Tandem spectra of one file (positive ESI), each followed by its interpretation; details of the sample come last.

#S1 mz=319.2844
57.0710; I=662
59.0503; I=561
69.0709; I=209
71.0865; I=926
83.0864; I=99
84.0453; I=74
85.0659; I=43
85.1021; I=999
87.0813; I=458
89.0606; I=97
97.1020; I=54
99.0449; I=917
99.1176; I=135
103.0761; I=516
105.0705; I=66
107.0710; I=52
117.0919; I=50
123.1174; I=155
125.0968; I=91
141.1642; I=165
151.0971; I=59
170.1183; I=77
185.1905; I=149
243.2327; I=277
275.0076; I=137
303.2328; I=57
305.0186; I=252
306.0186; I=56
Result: Low-mass fragments fit 103.0761 C5H11O2+, 99.0449 C5H7O2+, 87.0813 C5H11O+, 85.1021 C6H13+, 71.0865 C5H11+. No confident formula. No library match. Observed at 1.2 min.

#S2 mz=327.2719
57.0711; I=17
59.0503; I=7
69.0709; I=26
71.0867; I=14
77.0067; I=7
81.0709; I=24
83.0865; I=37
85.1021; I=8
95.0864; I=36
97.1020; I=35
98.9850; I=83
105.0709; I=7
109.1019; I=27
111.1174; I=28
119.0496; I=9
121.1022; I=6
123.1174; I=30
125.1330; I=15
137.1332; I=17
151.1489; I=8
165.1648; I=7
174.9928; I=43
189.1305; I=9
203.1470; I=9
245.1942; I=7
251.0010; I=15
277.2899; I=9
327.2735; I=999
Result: Low-mass fragments fit 123.1174 C9H15+, 111.1174 C8H15+, 97.1020 C7H13+, 95.0864 C7H11+, 83.0865 C6H11+. No confident formula. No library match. Observed at 1.3 min.

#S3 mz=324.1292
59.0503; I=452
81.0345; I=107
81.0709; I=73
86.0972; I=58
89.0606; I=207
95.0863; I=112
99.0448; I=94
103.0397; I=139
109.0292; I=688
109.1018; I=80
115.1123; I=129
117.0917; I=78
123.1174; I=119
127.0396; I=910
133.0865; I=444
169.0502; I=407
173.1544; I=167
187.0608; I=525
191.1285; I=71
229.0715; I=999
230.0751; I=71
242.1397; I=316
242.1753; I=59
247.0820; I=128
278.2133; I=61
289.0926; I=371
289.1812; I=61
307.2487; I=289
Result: Low-mass fragments fit 133.0865 C6H13O3+, 127.0396 C6H7O3+, 109.0292 C6H5O2+, 103.0397 C4H7O3+, 89.0606 C4H9O2+. Commonly read as 133.0865 (polyethylene glycol unit), 89.0606 (polyethylene glycol unit), though other structures fit. No confident formula. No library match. Observed at 1.4 min.

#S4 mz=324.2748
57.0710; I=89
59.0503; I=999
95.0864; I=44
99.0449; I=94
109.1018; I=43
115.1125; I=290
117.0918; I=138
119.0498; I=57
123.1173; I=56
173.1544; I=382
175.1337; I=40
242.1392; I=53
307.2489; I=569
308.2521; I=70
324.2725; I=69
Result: Low-mass fragments fit 123.1173 C9H15+, 117.0918 C6H13O2+, 115.1125 C7H15O+, 99.0449 C5H7O2+. No confident formula. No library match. Observed at 1.3 min.

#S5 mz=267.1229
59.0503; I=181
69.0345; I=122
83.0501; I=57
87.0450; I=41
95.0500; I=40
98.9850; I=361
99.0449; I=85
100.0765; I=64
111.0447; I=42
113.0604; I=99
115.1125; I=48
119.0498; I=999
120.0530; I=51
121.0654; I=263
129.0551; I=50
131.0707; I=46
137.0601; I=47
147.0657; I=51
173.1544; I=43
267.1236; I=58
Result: Low-mass fragments fit 121.0654 C8H9O+, 113.0604 C6H9O2+, 100.0765 C5H10NO+, 99.0449 C5H7O2+, 69.0345 C4H5O+. No confident formula. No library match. Observed at 1.3 min.

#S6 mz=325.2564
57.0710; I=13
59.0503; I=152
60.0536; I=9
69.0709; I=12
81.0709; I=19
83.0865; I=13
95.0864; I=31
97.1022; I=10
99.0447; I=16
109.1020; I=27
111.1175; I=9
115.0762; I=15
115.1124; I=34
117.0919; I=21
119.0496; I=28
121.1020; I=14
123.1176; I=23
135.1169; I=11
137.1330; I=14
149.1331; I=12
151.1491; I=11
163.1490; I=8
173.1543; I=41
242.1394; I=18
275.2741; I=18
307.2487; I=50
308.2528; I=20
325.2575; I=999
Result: Low-mass fragments fit 123.1176 C9H15+, 117.0919 C6H13O2+, 115.1124 C7H15O+, 109.1020 C8H13+, 95.0864 C7H11+. No confident formula. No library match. Observed at 1.3 min.

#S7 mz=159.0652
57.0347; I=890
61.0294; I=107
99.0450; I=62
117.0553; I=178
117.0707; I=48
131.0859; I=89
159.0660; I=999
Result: Low-mass fragments fit 117.0553 C5H9O3+, 99.0450 C5H7O2+, 61.0294 C2H5O2+. No confident formula. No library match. Observed at 1.2 min.

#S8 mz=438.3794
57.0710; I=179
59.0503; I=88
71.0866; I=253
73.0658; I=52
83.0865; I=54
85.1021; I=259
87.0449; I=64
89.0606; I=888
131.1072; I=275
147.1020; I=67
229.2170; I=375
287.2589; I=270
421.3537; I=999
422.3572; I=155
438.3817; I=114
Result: Low-mass fragments fit 131.1072 C7H15O2+, 89.0606 C4H9O2+, 87.0449 C4H7O2+, 85.1021 C6H13+, 71.0866 C5H11+. Commonly read as 89.0606 (polyethylene glycol unit), though other structures fit. No confident formula. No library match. Observed at 1.2 min.

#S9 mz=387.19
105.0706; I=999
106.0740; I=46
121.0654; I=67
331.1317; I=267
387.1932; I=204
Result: Low-mass fragments fit 121.0654 C8H9O+, 105.0706 C8H9+. No confident formula. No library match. Observed at 1.3 min.

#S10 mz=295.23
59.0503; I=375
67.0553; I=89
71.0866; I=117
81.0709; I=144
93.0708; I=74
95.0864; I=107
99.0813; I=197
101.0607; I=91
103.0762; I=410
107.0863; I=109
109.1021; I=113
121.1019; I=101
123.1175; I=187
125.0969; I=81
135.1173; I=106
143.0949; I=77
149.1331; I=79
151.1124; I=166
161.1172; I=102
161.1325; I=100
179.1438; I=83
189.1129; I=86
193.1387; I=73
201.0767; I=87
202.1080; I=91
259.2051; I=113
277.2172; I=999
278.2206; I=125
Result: Low-mass fragments fit 95.0864 C7H11+, 93.0708 C7H9+, 81.0709 C6H9+, 71.0866 C5H11+, 67.0553 C5H7+. No confident formula. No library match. Observed at 1.3 min.

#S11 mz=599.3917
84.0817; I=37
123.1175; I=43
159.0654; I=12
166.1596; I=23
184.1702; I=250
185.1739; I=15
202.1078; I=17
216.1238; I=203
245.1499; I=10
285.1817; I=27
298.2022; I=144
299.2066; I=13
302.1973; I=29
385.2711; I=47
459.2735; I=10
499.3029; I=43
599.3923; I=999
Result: Low-mass fragments fit 166.1596 C11H20N+, 123.1175 C9H15+, 84.0817 C5H10N+. No confident formula. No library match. Observed at 1.4 min.

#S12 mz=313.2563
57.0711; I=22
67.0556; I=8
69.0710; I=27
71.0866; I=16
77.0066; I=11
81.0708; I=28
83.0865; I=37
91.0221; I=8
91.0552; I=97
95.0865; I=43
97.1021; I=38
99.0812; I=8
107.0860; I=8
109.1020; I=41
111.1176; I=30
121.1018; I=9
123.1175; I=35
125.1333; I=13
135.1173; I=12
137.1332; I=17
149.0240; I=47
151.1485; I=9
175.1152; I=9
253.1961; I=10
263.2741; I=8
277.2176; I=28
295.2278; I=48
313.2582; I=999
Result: Low-mass fragments fit 109.1020 C8H13+, 97.1021 C7H13+, 95.0865 C7H11+, 91.0552 C7H7+, 83.0865 C6H11+. Commonly read as 91.0552 (benzyl or tropylium), though other structures fit. No confident formula. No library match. Observed at 1.3 min.

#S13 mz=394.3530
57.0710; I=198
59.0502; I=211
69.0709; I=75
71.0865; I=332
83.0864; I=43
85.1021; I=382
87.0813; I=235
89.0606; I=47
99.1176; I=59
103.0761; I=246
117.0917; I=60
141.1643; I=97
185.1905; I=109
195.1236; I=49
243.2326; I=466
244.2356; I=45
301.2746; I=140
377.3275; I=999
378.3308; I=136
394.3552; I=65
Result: Low-mass fragments fit 141.1643 C10H21+, 103.0761 C5H11O2+, 87.0813 C5H11O+, 85.1021 C6H13+, 71.0865 C5H11+. No confident formula. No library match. Observed at 1.2 min.

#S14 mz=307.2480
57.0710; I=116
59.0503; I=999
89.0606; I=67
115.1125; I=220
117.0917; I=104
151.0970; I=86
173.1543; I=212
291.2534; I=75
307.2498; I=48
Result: Low-mass fragments fit 173.1543 C10H21O2+, 117.0917 C6H13O2+, 115.1125 C7H15O+, 89.0606 C4H9O2+. No confident formula. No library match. Observed at 1.2 min.

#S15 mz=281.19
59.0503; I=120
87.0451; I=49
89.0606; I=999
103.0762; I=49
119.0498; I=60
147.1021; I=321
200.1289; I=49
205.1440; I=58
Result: Low-mass fragments fit 147.1021 C7H15O3+, 89.0606 C4H9O2+. Commonly read as 89.0606 (polyethylene glycol unit), though other structures fit. No confident formula. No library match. Observed at 1.4 min.

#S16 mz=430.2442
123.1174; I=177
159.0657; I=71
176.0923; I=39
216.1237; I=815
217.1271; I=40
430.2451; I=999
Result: Low-mass fragments fit 123.1174 C9H15+. No confident formula. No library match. Observed at 1.2 min.

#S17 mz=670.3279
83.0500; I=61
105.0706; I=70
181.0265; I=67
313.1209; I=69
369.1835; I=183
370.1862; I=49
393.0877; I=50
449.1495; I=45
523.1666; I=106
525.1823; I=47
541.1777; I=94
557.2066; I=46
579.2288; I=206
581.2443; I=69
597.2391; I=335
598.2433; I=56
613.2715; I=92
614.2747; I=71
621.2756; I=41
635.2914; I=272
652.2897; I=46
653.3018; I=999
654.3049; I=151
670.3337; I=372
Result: Low-mass fragments fit 105.0706 C8H9+, 83.0500 C5H7O+. No confident formula. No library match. Observed at 1.2 min.

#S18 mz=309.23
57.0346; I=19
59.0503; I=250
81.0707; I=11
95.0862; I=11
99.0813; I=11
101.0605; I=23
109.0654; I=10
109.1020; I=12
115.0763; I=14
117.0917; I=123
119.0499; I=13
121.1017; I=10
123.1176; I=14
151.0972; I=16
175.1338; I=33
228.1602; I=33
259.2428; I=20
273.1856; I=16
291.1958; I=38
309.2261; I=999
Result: Low-mass fragments fit 123.1176 C9H15+, 117.0917 C6H13O2+, 101.0605 C5H9O2+. No confident formula. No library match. Observed at 1.3 min.

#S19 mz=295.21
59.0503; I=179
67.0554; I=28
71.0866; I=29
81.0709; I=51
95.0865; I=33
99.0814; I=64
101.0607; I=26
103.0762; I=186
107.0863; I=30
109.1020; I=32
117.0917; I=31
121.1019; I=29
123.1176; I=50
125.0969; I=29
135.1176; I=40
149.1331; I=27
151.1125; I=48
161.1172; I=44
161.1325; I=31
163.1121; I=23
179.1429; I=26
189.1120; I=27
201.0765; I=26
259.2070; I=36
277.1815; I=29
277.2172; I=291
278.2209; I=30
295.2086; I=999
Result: Low-mass fragments fit 151.1125 C10H15O+, 135.1176 C10H15+, 123.1176 C9H15+, 99.0814 C6H11O+, 81.0709 C6H9+. No confident formula. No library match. Observed at 1.3 min.

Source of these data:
Sample origin: Avena barbata
Acquired on: Q Exactive
Preparation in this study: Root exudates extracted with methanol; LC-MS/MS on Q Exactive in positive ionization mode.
Material: root exudate
Extract: methanol
Setting: hydroponic culture
Time: 6 weeks
Method: positive mode, MS/MS, Q Exactive
Project: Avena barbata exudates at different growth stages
